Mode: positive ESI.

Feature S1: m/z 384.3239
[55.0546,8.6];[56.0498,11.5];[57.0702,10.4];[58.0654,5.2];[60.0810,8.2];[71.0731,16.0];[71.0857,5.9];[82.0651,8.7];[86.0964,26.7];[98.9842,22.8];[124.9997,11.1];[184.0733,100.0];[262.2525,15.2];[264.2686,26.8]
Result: By mass alone: 86.0964 C5H12N+, 82.0651 C5H8N+, 71.0857 C5H11+, 60.0810 C3H10N+, 58.0654 C3H8N+, 57.0702 C4H9+, 56.0498 C3H6N+, 55.0546 C4H7+. No formula scored well. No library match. tR 873 s.

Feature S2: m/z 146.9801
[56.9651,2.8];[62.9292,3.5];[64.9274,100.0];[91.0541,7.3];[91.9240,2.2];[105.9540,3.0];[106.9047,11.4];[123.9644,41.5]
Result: Reads as inorganic or metal-containing ion. (p = 0.80). tR 874 s.

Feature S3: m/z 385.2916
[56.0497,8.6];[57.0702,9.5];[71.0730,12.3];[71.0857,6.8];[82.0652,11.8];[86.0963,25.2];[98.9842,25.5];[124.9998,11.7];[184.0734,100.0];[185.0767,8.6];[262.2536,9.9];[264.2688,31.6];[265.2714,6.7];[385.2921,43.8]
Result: By mass alone: 86.0963 C5H12N+, 82.0652 C5H8N+, 71.0857 C5H11+, 57.0702 C4H9+, 56.0497 C3H6N+. No formula scored well. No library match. tR 874 s.

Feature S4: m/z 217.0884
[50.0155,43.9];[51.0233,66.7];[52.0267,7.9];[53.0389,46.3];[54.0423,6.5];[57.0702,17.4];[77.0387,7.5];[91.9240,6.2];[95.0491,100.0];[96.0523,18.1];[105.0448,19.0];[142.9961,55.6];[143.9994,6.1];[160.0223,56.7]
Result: By mass alone: 95.0491 C6H7O+, 57.0702 C4H9+, 53.0389 C4H5+, 51.0233 C4H3+. No formula scored well. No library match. tR 874 s.

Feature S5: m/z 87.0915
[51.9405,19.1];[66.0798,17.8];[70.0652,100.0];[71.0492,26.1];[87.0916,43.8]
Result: Losses from the precursor: NH3 to 70.0652. Ion C4H11N2+, likely [M+H]+ of C4H10N2; structure open. A better scan would help confirm this. (p = 0.74). tR 876 s.
Ranked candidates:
- Piperazine, C1CNCCN1 as [M+H]+ 0.23
- Butyronitrile, CCCC#N as [M+NH4]+ 0.04
- 3-iminobutan-2-amine, CC(=N)C(C)N as [M+H]+ 0.03
- other 0.70

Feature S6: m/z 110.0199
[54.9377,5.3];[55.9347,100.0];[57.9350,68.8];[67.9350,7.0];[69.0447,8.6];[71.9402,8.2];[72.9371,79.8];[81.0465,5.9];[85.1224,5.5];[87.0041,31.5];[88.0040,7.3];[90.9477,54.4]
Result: Reads as inorganic or metal-containing ion. (p = 0.80). tR 877 s.

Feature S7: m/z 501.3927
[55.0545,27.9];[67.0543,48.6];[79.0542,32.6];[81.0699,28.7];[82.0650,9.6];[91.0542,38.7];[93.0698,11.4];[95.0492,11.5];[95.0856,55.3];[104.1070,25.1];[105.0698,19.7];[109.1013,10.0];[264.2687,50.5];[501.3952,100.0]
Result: By mass alone: 105.0698 C8H9+, 104.1070 C5H14NO+, 95.0856 C7H11+, 91.0542 C7H7+, 81.0699 C6H9+, 79.0542 C6H7+, 67.0543 C5H7+, 55.0545 C4H7+. No formula scored well. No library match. tR 877 s.

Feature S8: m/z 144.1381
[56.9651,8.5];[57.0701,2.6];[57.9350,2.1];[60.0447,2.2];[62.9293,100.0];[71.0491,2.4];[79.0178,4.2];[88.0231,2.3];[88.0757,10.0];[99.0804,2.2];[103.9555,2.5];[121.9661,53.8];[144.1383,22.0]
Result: Ion formula probably C8H18NO+. The call may need more than this one scan. Some main peaks are unassigned, so the spectrum may be mixed. tR 877 s.

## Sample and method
Source: Homo sapiens
MS platform: Q Exactive
Clinical group: first episode psychosis
Material: plasma
Project: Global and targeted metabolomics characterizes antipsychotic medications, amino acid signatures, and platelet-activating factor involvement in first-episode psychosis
